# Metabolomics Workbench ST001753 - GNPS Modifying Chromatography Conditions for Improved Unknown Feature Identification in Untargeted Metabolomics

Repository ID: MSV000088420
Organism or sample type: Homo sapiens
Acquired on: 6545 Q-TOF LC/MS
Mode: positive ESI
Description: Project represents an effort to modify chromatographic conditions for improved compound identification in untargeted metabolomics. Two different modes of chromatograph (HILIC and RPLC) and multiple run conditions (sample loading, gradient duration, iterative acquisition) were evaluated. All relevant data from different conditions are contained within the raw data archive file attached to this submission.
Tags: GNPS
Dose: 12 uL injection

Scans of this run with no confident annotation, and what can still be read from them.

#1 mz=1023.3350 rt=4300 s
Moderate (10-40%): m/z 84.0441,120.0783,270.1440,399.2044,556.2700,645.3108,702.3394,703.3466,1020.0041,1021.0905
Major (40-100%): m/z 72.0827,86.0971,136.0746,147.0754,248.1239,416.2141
Fragments with one fitting formula: 147.0754 C5H11N2O3+, 86.0971 C5H12N+, 84.0441 C4H6NO+. Possible markers: 86.0971 (leucine or isoleucine immonium), 84.0441 (glutamate or glutamine fragment).

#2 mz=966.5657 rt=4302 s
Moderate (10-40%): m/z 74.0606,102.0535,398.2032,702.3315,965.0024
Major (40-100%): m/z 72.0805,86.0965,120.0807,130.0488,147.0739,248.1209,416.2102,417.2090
Likely formula C49H75N9O11 ([M+H]+, ion C49H76N9O11+). Confidence 0.77.
Peak formulas, by exact mass: 72.0805 C4H10N+ | 74.0606 C3H8NO+ | 86.0965 C5H12N+ | 120.0807 C8H10N+ | 130.0488 C5H8NO3+ | 702.3315 C34H48N5O11+
Structure candidates for C49H75N9O11 [M+H]+, most likely first: 0.44 CCC(C)C(NC(=O)CN)C(=O)NC(CC(C)C)C(=O)NCC(=O)NC(Cc1ccccc1)C(=O)NC(C(=O)NC(Cc1ccccc1)C(=O)NC(C(=O)NC(CC(C)C)C(=O)O)C(C)O)C(C)C | 0.04 CCC(C)C(NC(=O)CN)C(=O)NC(CC(C)C)C(=O)NCC(=O)NC(Cc1ccccc1)C(=O)NC(C(=O)NC(Cc1ccccc1)C(=O)OC(C)C(N)C(=O)NC(CC(C)C)C(=O)O)C(C)C | 0.03 CCC(C)C(NC(=O)CN)C(=O)NC(CC(C)C)C(=O)NCNC(=O)C(Cc1ccccc1)C(=O)NC(C(=O)NC(Cc1ccccc1)C(=O)NC(C(=O)NC(CC(C)C)C(=O)O)C(C)O)C(C)C | 0.03 CCC(C)C(NC(=O)CN)C(=O)NC(CC(C)C)C(=O)NCC(=O)NC(Cc1ccccc1)C(=O)NC(C(=O)NC(Cc1ccccc1)C(=O)NC(NC(=O)C(CC(C)C)C(=O)O)C(C)O)C(C)C | 0.46 other

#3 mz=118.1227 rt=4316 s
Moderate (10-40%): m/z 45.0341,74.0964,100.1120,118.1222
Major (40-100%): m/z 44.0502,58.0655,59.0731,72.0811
[M+H]+ of C6H15NO, probably N,N-Diethylethanolamine, CCN(CC)CCO. Likely class: Organonitrogen compounds. Confidence 0.80.
Peak formulas, by exact mass: 44.0502 C2H6N+ (C4H10O lost) | 45.0341 C2H5O+ (C4H11N lost) | 58.0655 C3H8N+ (C3H8O lost) | 72.0811 C4H10N+ (C2H6O lost) | 74.0964 C4H12N+ (C2H4O lost) | 100.1120 C6H14N+ (H2O lost) | 118.1222 C6H16NO+ precursor
Structure candidates for C6H15NO [M+H]+, most likely first: 0.80 N,N-Diethylethanolamine, CCN(CC)CCO | 0.20 other

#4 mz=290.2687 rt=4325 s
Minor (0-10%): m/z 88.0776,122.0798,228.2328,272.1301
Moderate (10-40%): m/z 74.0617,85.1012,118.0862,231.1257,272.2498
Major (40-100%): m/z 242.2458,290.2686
The ion is C16H36NO3+. This scan alone may not settle the call.

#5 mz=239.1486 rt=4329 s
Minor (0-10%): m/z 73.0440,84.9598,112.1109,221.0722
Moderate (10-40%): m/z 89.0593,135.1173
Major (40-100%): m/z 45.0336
[M+H]+ of C10H22O6, probably pentaethylene glycol, OCCOCCOCCOCCOCCO. This scan alone may not settle the call. Confidence 0.75.
Peak formulas, by exact mass: 45.0336 C2H5O+ | 89.0593 C4H9O2+
Structure candidates for C10H22O6 [M+H]+, most likely first: 0.75 pentaethylene glycol, OCCOCCOCCOCCOCCO | 0.25 other

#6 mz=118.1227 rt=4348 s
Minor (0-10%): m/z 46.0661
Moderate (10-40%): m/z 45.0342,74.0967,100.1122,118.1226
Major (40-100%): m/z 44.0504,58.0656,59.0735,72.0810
[M+H]+ of C6H15NO, probably N,N-Diethylethanolamine, CCN(CC)CCO. Likely class: Organonitrogen compounds. Confidence 0.80.
Peak formulas, by exact mass: 44.0504 C2H6N+ (C4H10O lost) | 45.0342 C2H5O+ (C4H11N lost) | 46.0661 C2H8N+ (C4H8O lost) | 58.0656 C3H8N+ (C3H8O lost) | 72.0810 C4H10N+ (C2H6O lost) | 74.0967 C4H12N+ (C2H4O lost) | 100.1122 C6H14N+ (H2O lost) | 118.1226 C6H16NO+ precursor
Structure candidates for C6H15NO [M+H]+, most likely first: 0.80 N,N-Diethylethanolamine, CCN(CC)CCO | 0.20 other

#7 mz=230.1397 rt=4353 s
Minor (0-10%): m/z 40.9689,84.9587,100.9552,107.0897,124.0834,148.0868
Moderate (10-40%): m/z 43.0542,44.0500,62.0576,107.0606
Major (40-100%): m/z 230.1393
The ion is C12H16N5+. Likely class: Diazines. This scan alone may not settle the call. Confidence 0.92.
Peak formulas, by exact mass: 43.0542 C3H7+ | 44.0500 C2H6N+ | 107.0606 C6H7N2+ | 148.0868 C8H10N3+ (C4H6N2 lost) | 230.1393 C12H16N5+ precursor

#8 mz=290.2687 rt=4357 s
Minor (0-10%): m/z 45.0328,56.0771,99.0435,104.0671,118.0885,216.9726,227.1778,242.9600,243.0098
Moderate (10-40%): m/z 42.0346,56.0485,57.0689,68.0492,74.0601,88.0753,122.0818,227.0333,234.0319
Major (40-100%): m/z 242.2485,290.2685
Tentatively N,N-bis(2-hydroxyethyl)dodecan-1-amine oxide, CCCCCCCCCCCC[N+]([O-])(CCO)CCO or a related isomer (C16H35NO3, [M+H]+). This scan alone may not settle the call. Confidence 0.60.
Peak formulas, by exact mass: 42.0346 C2H4N+ | 45.0328 C2H5O+ | 56.0485 C3H6N+ | 57.0689 C4H9+ | 68.0492 C4H6N+ | 74.0601 C3H8NO+ | 88.0753 C4H10NO+ | 99.0435 C5H7O2+ | 122.0818 C4H12NO3+ | 242.2485 C15H32NO+ (CH4O2 lost) | 290.2685 C16H36NO3+ precursor
Structure candidates for C16H35NO3 [M+H]+, most likely first: 0.60 N,N-bis(2-hydroxyethyl)dodecan-1-amine oxide, CCCCCCCCCCCC[N+]([O-])(CCO)CCO | 0.40 other

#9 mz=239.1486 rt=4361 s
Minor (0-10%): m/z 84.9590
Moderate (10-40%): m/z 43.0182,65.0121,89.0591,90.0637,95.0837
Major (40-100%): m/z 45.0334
Tentatively pentaethylene glycol, OCCOCCOCCOCCOCCO (C10H22O6, [M+H]+). Likely class: Organooxygen compounds. This scan alone may not settle the call. Confidence 0.61.
Peak formulas, by exact mass: 43.0182 C2H3O+ | 45.0334 C2H5O+ | 89.0591 C4H9O2+
Structure candidates for C10H22O6 [M+H]+, most likely first: 0.61 pentaethylene glycol, OCCOCCOCCOCCOCCO | 0.39 other

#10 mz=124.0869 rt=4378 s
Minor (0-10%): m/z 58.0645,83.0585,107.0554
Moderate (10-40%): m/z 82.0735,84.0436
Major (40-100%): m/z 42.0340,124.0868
Likely formula C6H9N3 ([M+H]+, ion C6H10N3+). This scan alone may not settle the call. Confidence 0.91.
Peak formulas, by exact mass: 42.0340 C2H4N+ (C4H6N2 lost) | 58.0645 C3H8N+ (C3H2N2 lost) | 124.0868 C6H10N3+ precursor
Structure candidates for C6H9N3 [M+H]+, most likely first: 0.43 3,3'-Iminobispropanenitrile, N#CCCNCCC#N | 0.03 2,5-dimethylpyrimidin-4-amine, Cc1ncc(C)c(N)n1 | 0.03 2-amino-4,6-dimethylpyrimidine, Cc1cc(C)nc(N)n1 | 0.51 other

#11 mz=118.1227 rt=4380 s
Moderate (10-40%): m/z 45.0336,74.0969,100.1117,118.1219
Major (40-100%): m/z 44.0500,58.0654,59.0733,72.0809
[M+H]+ of C6H15NO, probably N,N-Diethylethanolamine, CCN(CC)CCO. Likely class: Organonitrogen compounds. Confidence 0.80.
Peak formulas, by exact mass: 44.0500 C2H6N+ (C4H10O lost) | 45.0336 C2H5O+ (C4H11N lost) | 58.0654 C3H8N+ (C3H8O lost) | 72.0809 C4H10N+ (C2H6O lost) | 74.0969 C4H12N+ (C2H4O lost) | 100.1117 C6H14N+ (H2O lost) | 118.1219 C6H16NO+ precursor
Structure candidates for C6H15NO [M+H]+, most likely first: 0.80 N,N-Diethylethanolamine, CCN(CC)CCO | 0.20 other

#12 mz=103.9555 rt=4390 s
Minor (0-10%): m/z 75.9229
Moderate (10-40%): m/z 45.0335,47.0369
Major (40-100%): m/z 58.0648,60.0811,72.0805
No confident match or formula.

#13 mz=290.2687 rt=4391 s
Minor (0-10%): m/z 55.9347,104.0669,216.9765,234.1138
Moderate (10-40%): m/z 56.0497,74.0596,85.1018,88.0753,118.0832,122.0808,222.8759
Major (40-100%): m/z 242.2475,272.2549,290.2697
Tentatively N,N-bis(2-hydroxyethyl)dodecan-1-amine oxide, CCCCCCCCCCCC[N+]([O-])(CCO)CCO or a related isomer (C16H35NO3, [M+H]+). Confidence 0.50.
Peak formulas, by exact mass: 56.0497 C3H6N+ | 74.0596 C3H8NO+ | 85.1018 C6H13+ | 88.0753 C4H10NO+ | 122.0808 C4H12NO3+ | 242.2475 C15H32NO+ (CH4O2 lost) | 290.2697 C16H36NO3+ precursor
Structure candidates for C16H35NO3 [M+H]+, most likely first: 0.38 N,N-bis(2-hydroxyethyl)dodecan-1-amine oxide, CCCCCCCCCCCC[N+]([O-])(CCO)CCO | 0.62 other

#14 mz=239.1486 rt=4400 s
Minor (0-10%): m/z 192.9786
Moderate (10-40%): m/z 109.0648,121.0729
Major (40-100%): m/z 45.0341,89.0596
[M+H]+ of C10H22O6, probably pentaethylene glycol, OCCOCCOCCOCCOCCO. This scan alone may not settle the call. Confidence 0.72.
Peak formulas, by exact mass: 45.0341 C2H5O+ | 89.0596 C4H9O2+ | 109.0648 C7H9O+
Structure candidates for C10H22O6 [M+H]+, most likely first: 0.72 pentaethylene glycol, OCCOCCOCCOCCOCCO | 0.28 other

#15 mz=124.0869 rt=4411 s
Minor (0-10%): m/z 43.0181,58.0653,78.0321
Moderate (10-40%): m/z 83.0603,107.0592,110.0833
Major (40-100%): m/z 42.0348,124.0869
The ion is C6H10N3+. This scan alone may not settle the call. Confidence 0.98.
Peak formulas, by exact mass: 42.0348 C2H4N+ (C4H6N2 lost) | 58.0653 C3H8N+ (C3H2N2 lost) | 83.0603 C4H7N2+ (C2H3N lost) | 124.0869 C6H10N3+ precursor

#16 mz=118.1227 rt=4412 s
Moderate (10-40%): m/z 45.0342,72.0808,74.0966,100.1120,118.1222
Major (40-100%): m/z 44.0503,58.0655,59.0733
[M+H]+ of C6H15NO, probably N,N-Diethylethanolamine, CCN(CC)CCO. Likely class: Organonitrogen compounds. Confidence 0.80.
Peak formulas, by exact mass: 44.0503 C2H6N+ (C4H10O lost) | 45.0342 C2H5O+ (C4H11N lost) | 58.0655 C3H8N+ (C3H8O lost) | 72.0808 C4H10N+ (C2H6O lost) | 74.0966 C4H12N+ (C2H4O lost) | 100.1120 C6H14N+ (H2O lost) | 118.1222 C6H16NO+ precursor
Structure candidates for C6H15NO [M+H]+, most likely first: 0.80 N,N-Diethylethanolamine, CCN(CC)CCO | 0.20 other
